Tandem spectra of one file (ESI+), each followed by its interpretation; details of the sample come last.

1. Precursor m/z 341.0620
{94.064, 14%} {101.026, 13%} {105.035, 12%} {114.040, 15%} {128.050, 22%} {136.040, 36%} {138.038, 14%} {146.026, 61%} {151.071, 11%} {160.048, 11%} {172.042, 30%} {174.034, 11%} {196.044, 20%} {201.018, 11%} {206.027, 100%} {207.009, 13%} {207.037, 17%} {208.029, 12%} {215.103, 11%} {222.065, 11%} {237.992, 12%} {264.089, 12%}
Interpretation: Ion formula probably C14H17N2O4S2+. Retention time: 4.3 min.
Peaks:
94.064: C6H8N+
128.050: C9H6N+
136.040: C7H6NO2+
138.038: C7H8NS+
146.026: C5H8NO2S+ loss of C9H9NO2S
151.071: C4H11N2O4+ loss of C10H6S2
172.042: C7H10NO2S+ loss of C7H7NO2S
196.044: C9H10NO2S+ loss of C5H7NO2S
206.027: C10H8NO2S+ loss of C4H9NO2S
222.065: C10H10N2O4+•

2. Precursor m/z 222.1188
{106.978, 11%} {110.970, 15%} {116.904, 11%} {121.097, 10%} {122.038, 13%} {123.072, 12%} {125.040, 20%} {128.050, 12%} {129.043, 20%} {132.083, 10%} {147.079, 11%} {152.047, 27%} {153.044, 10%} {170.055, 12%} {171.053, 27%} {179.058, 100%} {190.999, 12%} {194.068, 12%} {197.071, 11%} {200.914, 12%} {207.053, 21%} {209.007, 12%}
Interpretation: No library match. No confident formula. Retention time: 4.9 min.

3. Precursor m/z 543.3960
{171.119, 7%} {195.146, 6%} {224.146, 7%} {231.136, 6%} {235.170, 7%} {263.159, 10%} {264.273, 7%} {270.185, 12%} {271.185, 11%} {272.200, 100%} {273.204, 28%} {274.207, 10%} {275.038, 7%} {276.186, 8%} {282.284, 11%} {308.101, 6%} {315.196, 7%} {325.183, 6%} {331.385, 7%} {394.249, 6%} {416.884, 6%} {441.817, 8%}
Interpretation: Ion formula probably C36H51N2O2+. This scan alone may not settle the call. Retention time: 6.2 min.
Peaks:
231.136: C15H19O2+
235.170: C15H23O2+
270.185: C18H24NO+
272.200: C18H26NO+

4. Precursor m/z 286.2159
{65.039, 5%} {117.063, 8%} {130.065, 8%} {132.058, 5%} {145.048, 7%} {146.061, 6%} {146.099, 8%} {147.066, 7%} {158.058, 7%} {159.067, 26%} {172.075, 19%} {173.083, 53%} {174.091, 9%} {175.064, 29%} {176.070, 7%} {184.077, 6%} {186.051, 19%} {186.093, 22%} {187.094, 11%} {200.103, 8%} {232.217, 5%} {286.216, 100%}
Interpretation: Likely formula C19H27NO ([M+H]+, ion C19H28NO+). Retention time: 6.7 min.

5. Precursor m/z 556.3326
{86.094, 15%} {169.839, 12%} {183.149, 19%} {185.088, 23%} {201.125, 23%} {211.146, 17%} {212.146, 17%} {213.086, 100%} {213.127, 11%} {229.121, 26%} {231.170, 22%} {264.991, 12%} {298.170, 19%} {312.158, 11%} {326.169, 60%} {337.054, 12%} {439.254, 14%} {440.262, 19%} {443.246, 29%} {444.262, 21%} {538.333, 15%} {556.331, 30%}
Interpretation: Ion formula probably C26H46N5O8+. Retention time: 3.8 min.
Peaks:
183.149: C10H19N2O+
201.125: C12H15N3+•
213.086: C9H13N2O4+
213.127: C15H17O+
229.121: C15H17O2+
231.170: C11H23N2O3+
298.170: C9H24N5O6+
312.158: C16H24O6+•
439.254: C21H35N4O6+ loss of C5H11NO2
443.246: C20H35N4O7+ loss of C6H11NO
556.331: precursor

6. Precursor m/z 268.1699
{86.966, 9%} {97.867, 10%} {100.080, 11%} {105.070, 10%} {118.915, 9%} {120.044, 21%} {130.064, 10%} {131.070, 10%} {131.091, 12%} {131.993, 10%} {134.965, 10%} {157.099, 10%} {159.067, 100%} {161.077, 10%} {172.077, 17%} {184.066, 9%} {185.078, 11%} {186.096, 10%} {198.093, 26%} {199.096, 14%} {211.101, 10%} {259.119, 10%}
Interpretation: Likely formula C18H21NO ([M+H]+, ion C18H22NO+). Class: Quinolines and derivatives. Retention time: 5.4 min.
Peaks:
105.070: C8H9+ loss of C10H13NO
120.044: C7H6NO+ loss of C11H16
130.064: C9H8N+ loss of C9H14O
159.067: C10H9NO+•
172.077: C11H10NO+ loss of C7H12
198.093: C13H12NO+ loss of C5H10

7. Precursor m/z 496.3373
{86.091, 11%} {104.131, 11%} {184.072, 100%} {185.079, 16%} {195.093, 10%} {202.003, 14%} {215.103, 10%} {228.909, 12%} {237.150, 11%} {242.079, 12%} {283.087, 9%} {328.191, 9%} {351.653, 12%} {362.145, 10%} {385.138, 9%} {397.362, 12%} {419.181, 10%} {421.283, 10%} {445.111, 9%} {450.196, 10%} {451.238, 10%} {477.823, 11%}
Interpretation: Ion formula probably C24H51NO7P+. This scan alone may not settle the call. Retention time: 6.7 min.
Peaks:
184.072: C9H12O4+•
185.079: C9H13O4+
215.103: C7H20O5P+
237.150: C14H21O3+
242.079: C7H17NO6P+

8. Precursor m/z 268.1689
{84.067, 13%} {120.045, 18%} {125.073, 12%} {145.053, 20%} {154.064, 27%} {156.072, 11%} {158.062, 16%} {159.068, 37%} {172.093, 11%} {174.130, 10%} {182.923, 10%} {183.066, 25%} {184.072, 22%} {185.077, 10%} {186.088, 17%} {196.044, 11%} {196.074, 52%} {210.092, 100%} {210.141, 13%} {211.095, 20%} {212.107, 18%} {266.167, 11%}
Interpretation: Likely formula C18H21NO ([M+H]+, ion C18H22NO+). Retention time: 5.9 min.
Peaks:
120.045: C7H6NO+ loss of C11H16
145.053: C9H7NO+•
154.064: C11H8N+ loss of C7H14O
159.068: C10H9NO+•
183.066: C12H9NO+•
210.092: C14H12NO+ loss of C4H10
210.141: C16H18+•
212.107: C14H14NO+ loss of C4H8

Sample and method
Species: Pseudomonas aeruginosa
Mass spectrometer: maXis
Treatment: bicarbonate
Strain: PACF09
Dataset: Bicarbonate and Pseudomonas 3D
